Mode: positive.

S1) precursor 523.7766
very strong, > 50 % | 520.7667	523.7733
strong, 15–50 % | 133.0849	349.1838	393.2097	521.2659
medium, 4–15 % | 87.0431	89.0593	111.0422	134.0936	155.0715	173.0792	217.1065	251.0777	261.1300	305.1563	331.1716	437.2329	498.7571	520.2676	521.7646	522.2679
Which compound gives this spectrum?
Small ions: 155.0715 C8H11O3+, 89.0593 C4H9O2+. Eluted at 3.6 min.

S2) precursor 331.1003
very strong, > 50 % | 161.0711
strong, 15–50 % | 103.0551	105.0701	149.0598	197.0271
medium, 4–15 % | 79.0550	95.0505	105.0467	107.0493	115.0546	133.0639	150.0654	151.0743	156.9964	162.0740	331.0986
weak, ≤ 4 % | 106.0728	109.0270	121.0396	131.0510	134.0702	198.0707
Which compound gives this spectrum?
Likely 4,4'-Sulfonylbis[2-(prop-2-en-1-yl)phenol], C=CCc1cc(S(=O)(=O)c2ccc(O)c(CC=C)c2)ccc1O (C18H18O4S, [M+H]+). Estimated probability 0.78. Eluted at 5.3 min.
Peaks: m/z 331.0986 C18H19O4S+ precursor | m/z 197.0271 C9H9O3S+ (loss of C9H10O) | m/z 156.9964 C6H5O3S+ (loss of C12H14O) | m/z 149.0598 C9H9O2+ (loss of C9H10O2S) | m/z 115.0546 C9H7+ | m/z 107.0493 C7H7O+ | m/z 105.0701 C8H9+ | m/z 103.0551 C8H7+ | m/z 79.0550 C6H7+
Ranked candidates for C18H18O4S [M+H]+: 4,4'-Sulfonylbis[2-(prop-2-en-1-yl)phenol], C=CCc1cc(S(=O)(=O)c2ccc(O)c(CC=C)c2)ccc1O: 0.78 | 1-prop-2-enoxy-4-(4-prop-2-enoxyphenyl)sulfonylbenzene, C=CCOc1ccc(S(=O)(=O)c2ccc(OCC=C)cc2)cc1: 0.12 | not listed: 0.10

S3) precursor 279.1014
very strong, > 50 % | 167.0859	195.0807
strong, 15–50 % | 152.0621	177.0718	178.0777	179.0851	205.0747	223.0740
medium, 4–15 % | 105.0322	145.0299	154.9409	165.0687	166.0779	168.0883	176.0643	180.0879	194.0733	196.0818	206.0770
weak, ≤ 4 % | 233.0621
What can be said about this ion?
Ranked ion formulas (unconfirmed): C10H19N2O5S+ 0.24. Eluted at 6.5 min.

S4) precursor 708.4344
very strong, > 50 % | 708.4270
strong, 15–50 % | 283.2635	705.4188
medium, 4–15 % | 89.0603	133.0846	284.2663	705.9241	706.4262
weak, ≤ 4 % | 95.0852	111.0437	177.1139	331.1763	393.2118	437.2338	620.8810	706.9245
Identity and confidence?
Small ions: 95.0852 C7H11+, 89.0603 C4H9O2+. Eluted at 7.5 min.

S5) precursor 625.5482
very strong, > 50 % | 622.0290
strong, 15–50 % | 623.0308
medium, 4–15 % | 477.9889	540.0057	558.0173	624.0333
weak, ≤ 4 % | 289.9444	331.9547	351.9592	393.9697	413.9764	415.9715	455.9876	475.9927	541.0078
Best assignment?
Ion formula C37H73N2O5+; adduct and structure open. Much of the strong signal is not assigned to this ion. Eluted at 8.9 min.

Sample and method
Species: Leptospira
Acquired on: maXis
Strain: Manilae
Medium: medium with vitamin B12
Method: C18 LC-MS/MS positive mode, maXis
Data set: Leptospira-media-test
